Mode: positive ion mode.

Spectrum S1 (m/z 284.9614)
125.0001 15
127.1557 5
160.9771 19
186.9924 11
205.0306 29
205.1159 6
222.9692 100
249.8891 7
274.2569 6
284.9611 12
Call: Ion formula C6H13Cl3O4P+; adduct and structure open. A better scan would help confirm this. Retention 861 s.

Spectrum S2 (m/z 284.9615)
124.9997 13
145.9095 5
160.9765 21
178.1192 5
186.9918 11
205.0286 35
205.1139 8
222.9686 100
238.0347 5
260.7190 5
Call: Likely Tris(2-chloroethyl) phosphate, O=P(OCCCl)(OCCCl)OCCCl (C6H12Cl3O4P, [M+H]+). A better scan would help confirm this. Estimated probability 0.81. Retention 872 s.
Candidates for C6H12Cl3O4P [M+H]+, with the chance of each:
  Tris(2-chloroethyl) phosphate, O=P(OCCCl)(OCCCl)OCCCl, p=81%
  none of these, p=19%

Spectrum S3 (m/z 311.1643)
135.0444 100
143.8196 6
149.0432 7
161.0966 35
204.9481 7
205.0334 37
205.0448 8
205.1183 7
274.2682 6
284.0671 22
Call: [M+H]+ of C20H22O3; a weak lead is Avobenzone, COc1ccc(C(=O)CC(=O)c2ccc(C(C)(C)C)cc2)cc1 or something close to it. Class: Linear 1,3-diarylpropanoids. A better scan would help confirm this. Estimated probability 0.62. Retention 850 s.
Candidates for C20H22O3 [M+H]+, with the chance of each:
  Avobenzone, COc1ccc(C(=O)CC(=O)c2ccc(C(C)(C)C)cc2)cc1, p=36%
  none of these, p=64%
Fragment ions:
  135.0444: C8H7O2+
  161.0966: C11H13O+

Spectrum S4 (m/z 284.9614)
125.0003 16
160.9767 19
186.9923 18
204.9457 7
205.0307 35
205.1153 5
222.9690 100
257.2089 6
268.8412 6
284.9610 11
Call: Ion formula C6H13Cl3O4P+; adduct and structure open. A better scan would help confirm this. Retention 853 s.

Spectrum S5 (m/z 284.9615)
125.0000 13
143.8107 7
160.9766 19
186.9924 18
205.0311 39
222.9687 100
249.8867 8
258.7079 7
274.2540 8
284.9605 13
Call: [M+H]+ of C6H12Cl3O4P; best candidate, uncertain: Tris(2-chloroethyl) phosphate, O=P(OCCCl)(OCCCl)OCCCl. A better scan would help confirm this. Estimated probability 0.65. Retention 875 s.
Candidates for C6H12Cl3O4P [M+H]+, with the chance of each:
  Tris(2-chloroethyl) phosphate, O=P(OCCCl)(OCCCl)OCCCl, p=65%
  none of these, p=35%

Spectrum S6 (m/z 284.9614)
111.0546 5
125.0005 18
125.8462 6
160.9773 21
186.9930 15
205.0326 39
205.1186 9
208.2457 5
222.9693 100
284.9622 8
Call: Ion formula C6H13Cl3O4P+; adduct and structure open. A better scan would help confirm this. Retention 869 s.

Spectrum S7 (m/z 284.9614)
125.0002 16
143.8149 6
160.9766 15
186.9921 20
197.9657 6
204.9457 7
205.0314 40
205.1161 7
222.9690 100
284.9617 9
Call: Ion formula C6H13Cl3O4P+; adduct and structure open. A better scan would help confirm this. Retention 858 s.

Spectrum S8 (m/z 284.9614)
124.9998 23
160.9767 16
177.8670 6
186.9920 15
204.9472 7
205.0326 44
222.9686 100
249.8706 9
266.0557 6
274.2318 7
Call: [M+H]+ of C6H12Cl3O4P; best candidate, uncertain: Tris(2-chloroethyl) phosphate, O=P(OCCCl)(OCCCl)OCCCl. A better scan would help confirm this. Estimated probability 0.65. Retention 878 s.
Candidates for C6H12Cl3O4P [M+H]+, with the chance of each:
  Tris(2-chloroethyl) phosphate, O=P(OCCCl)(OCCCl)OCCCl, p=65%
  none of these, p=35%

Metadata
Sample origin: Chrysotila carterae
Instrument: LTQ Orbitrap
Extract: ethyl acetate
Material: microalgal culture extract
Strain: CCAP 961-8
Project: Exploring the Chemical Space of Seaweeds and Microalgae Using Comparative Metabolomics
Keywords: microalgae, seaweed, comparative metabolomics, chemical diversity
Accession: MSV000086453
